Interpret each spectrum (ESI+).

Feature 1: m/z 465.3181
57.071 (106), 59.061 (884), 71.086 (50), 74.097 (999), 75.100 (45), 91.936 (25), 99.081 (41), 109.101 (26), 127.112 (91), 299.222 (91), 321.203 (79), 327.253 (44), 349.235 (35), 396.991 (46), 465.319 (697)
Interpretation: Ion formula probably C25H46NaO6+. Some main peaks are unassigned, so the spectrum may be mixed. Observed at 3.8 min.

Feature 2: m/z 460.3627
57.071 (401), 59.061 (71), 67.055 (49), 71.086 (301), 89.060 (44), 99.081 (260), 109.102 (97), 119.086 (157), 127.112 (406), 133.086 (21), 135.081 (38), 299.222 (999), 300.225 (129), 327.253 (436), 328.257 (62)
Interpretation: Ion formula probably C25H50NO6+. Observed at 3.7 min.

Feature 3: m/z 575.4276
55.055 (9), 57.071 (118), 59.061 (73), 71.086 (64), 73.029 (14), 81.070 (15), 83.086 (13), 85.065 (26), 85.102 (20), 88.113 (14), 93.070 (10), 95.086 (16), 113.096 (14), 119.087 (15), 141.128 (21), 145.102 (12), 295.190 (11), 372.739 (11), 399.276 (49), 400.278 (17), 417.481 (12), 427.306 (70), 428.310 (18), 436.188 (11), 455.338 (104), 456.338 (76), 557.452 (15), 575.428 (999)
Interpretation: By mass alone: 119.087 C9H11+, 95.086 C7H11+, 88.113 C5H14N+, 85.102 C6H13+, 81.070 C6H9+, 71.086 C5H11+, 59.061 C2H7N2+, 57.071 C4H9+. Observed at 3.7 min.

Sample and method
Run type: pooled QC
Title: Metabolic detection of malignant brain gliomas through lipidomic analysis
Tags: Malignant brain gliomas, Lipidomics
Repository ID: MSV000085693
